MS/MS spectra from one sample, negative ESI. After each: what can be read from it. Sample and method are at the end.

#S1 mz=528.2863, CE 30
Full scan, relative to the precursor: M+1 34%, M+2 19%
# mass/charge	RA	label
253.2173	100	C16H29O2-
202.0788	30
203.0859	14
254.2207	11
478.2952	4
242.0798	3
224.0699	2
202.0551	2
303.2344	1
Tentatively the lipid LPC 16:1 (C24H48NO7P, [M+Cl]-). Retention time: 208 s.

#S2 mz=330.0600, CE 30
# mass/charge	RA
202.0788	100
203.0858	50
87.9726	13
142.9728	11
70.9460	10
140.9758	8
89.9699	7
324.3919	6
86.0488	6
Likely inorganic or metal-containing ion. This scan alone may not settle the call. Retention time: 201 s.

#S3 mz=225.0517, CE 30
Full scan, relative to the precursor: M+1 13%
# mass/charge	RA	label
125.0357	100	C5H5N2O2-
139.0513	61	C6H7N2O2- (loss of C3H2O3)
97.0408	57	C4H5N2O-
202.0788	53
137.0721	47	C7H9N2O- (loss of C2O4)
203.0862	26
138.0561	21	C7H8NO2- (loss of C2HNO3)
225.0518	18	C9H9N2O5- precursor
125.0167	15
124.0410	13	C6H6NO2-
98.0251	13	C4H4NO2-
99.0089	9	C4H3O3-
113.0361	9	C4H5N2O2-
82.0300	9	C4H4NO-
163.0519	7	C8H7N2O2- (loss of CH2O3)
153.0665	6	C7H9N2O2- (loss of C2O3)
181.0065	6
181.0622	6	C8H9N2O3- (loss of CO2)
Tentative composition C9H9N2O5-. Retention time: 200 s.

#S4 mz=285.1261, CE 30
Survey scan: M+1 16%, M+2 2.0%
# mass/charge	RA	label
78.9590	100	O3P-
202.0788	9
285.1260	5	C14H22O4P- precursor
203.0863	4
Tentative composition C14H22O4P-. Retention time: 204 s.
Ranked candidates for C14H23O4P [M-H]-: (2,4-ditert-butylphenyl) dihydrogen phosphate, CC(C)(C)c1ccc(OP(=O)(O)O)c(C(C)(C)C)c1, p=0.15 | (4-octylphenyl) dihydrogen phosphate, CCCCCCCCc1ccc(OP(=O)(O)O)cc1, p=0.04 | none of these, p=0.81

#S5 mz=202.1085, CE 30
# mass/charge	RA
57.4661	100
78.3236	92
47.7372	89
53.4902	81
Ion formula C9H16NO4-; adduct and structure open. This scan alone may not settle the call. Retention time: 190 s.

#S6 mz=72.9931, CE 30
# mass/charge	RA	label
72.9932	100	C2HO3- precursor
44.9983	22	CHO2- (loss of CO)
40.4954	2
51.4795	2
62.7051	2
Ion formula C2HO3-; adduct and structure open. This scan alone may not settle the call. Retention time: 193 s.
Ranked candidates for C2H2O3 [M-H]-: glyoxylate, O=CC(=O)O, p=0.17 | none of these, p=0.83

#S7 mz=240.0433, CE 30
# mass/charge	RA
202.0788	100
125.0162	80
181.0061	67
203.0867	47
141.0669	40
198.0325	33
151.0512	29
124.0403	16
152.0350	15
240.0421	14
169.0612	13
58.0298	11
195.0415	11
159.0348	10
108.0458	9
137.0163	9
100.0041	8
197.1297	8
Mass differences fit C2H2O to 198.0325. Low-mass fragments fit 152.0350 C7H6NO3-, 141.0669 C6H9N2O2-, 124.0403 C6H6NO2-, 108.0458 C6H6NO-, 100.0041 C3H2NO3-, 58.0298 C2H4NO-. No confident formula. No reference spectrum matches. Retention time: 190 s.

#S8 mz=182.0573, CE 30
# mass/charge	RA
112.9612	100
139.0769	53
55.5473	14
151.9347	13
Tentative composition C7H8N3O3-. This ion alone may not settle the call. Some main peaks are unassigned, so the spectrum may be mixed. Retention time: 201 s.

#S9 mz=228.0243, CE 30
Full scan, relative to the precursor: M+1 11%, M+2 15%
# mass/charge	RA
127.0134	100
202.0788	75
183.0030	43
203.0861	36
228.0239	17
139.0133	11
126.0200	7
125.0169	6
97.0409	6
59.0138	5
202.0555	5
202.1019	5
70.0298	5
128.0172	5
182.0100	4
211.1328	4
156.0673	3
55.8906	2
Tentative composition C10H9ClNO3-. The selected precursor is its M+2 isotope peak. Retention time: 187 s.

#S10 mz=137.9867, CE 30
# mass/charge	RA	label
111.9375	100
137.9865	74	C2H4NO4S- precursor
79.9573	66
80.9651	52	HO3S- (loss of C2H3NO)
93.9730	22
120.9839	15
119.9762	6	C2H2NO3S- (loss of H2O)
112.9382	4
110.9455	2
109.9420	2
93.0347	1
93.0458	1
89.9655	1
C2H4NO4S-; most likely C2H5NO4S as [M-H]-. No structure assigned. The spectrum may be mixed. Retention time: 191 s.
Ranked candidates for C2H5NO4S [M-H]-: 2-nitrosoethanesulfonic acid, O=NCCS(=O)(=O)O, p=0.51 | none of these, p=0.49

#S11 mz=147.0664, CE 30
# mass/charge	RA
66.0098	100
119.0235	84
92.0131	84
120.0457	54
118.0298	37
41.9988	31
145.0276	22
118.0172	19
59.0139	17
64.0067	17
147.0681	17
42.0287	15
Ion formula C6H11O4-; adduct and structure open. Retention time: 188 s.

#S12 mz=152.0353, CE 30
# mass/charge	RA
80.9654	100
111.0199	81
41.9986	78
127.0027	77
Ion formula C7H6NO3-; adduct and structure open. Some main peaks are unassigned, so the spectrum may be mixed. Retention time: 186 s.

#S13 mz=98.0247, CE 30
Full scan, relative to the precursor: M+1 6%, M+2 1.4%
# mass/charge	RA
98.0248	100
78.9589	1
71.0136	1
Ion formula C4H4NO2-; adduct and structure open. This scan alone may not settle the call. Retention time: 203 s.

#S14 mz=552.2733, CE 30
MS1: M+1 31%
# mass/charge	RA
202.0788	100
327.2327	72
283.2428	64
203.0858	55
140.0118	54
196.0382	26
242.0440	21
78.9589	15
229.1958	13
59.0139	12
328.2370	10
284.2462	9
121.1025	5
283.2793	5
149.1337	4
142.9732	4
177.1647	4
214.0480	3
Low-mass fragments fit 121.1025 C9H13-, 59.0139 C2H3O2-. No confident formula. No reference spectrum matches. Retention time: 191 s.

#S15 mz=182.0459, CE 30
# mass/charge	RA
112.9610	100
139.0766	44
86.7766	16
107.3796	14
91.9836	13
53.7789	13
Tentative composition C8H8NO4-. Some main peaks are unassigned, so the spectrum may be mixed. Retention time: 195 s.

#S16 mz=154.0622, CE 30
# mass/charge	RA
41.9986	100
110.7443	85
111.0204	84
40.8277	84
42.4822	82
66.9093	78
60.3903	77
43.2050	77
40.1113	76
Ion formula C6H8N3O2-; adduct and structure open. Some main peaks are unassigned, so the spectrum may be mixed. The spectrum may be mixed. Retention time: 202 s.

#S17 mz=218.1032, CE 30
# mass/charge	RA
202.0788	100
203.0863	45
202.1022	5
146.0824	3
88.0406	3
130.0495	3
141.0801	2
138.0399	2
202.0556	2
Ion formula C9H16NO5-; adduct and structure open. Some main peaks are unassigned, so the spectrum may be mixed. Retention time: 189 s.

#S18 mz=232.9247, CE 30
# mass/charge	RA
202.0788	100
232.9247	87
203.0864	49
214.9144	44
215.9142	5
Likely inorganic or metal-containing ion. This scan alone may not settle the call. Retention time: 189 s.

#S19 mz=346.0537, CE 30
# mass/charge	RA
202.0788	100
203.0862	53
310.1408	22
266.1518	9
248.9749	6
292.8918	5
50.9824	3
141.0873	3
Tentative formulas, best first: C20H12NO3S-, score 0.25. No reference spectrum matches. The spectrum may be mixed. Retention time: 189 s.

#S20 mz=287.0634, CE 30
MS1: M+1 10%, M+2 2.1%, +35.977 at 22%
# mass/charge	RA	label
61.9883	100
202.0788	54
232.9247	24
203.0863	24
113.0357	13	C4H5N2O2-
180.0781	8	C8H10N3O2-
153.0673	5	C7H9N2O2-
115.0102	4
137.0722	4	C7H9N2O-
224.0671	4
149.0362	4
74.0247	4
127.0151	4
233.9251	3
97.0409	3
162.0687	3
143.0464	2
96.0455	2
Tentative composition C9H11N4O7-. Retention time: 191 s.

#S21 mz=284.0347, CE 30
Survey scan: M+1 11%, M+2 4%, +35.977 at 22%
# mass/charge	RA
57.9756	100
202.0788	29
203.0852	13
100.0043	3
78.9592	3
Tentative formulas, best first: C10H10N3O5S-, score 0.80. The first would be C10H11N3O5S as [M-H]-. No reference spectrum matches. Retention time: 200 s.

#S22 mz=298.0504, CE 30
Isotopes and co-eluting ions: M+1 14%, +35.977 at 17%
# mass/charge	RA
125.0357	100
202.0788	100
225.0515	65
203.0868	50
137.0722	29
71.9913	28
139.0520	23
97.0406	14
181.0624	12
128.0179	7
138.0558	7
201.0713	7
Low-mass fragments fit 138.0558 C7H8NO2-, 137.0722 C7H9N2O-, 125.0357 C5H5N2O2-, 97.0406 C4H5N2O-. No confident formula. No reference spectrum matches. Retention time: 200 s.

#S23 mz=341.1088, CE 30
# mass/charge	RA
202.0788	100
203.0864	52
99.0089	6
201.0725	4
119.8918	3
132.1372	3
Low-mass fragments fit 99.0089 C4H3O3-. Tentative formulas, best first: C15H22N2O3PS-, score 0.22. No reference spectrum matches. Retention time: 205 s.

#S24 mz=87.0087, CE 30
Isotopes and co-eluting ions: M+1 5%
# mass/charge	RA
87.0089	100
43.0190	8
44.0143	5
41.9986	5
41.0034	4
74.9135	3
Ion formula C3H3O3-; adduct and structure open. Retention time: 193 s.

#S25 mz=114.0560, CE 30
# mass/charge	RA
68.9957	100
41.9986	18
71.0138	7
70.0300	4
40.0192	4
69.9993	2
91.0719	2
Ion formula C5H8NO2-; adduct and structure open. Some main peaks are unassigned, so the spectrum may be mixed. The spectrum may be mixed. Retention time: 189 s.

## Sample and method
Acquired on: Thermo Orbitrap Exploris 120
Study design: Untargeted metabolomics of wild-type and CRISPR TIGAR-knockout HT-29 Cl.16E goblet-like colon cells grown in bicarbonate-free DMEM with dialyzed serum. The design compares knockout with wild type, three biological replicates each, to see effects on the pentose phosphate pathway.
Run type: pooled QC
Sample metadata: chromatography: HILIC; ACQUITY UPLC BEH Amide (150 x 2.1 mm, 1.7 μm); material: Tumor cells
Study: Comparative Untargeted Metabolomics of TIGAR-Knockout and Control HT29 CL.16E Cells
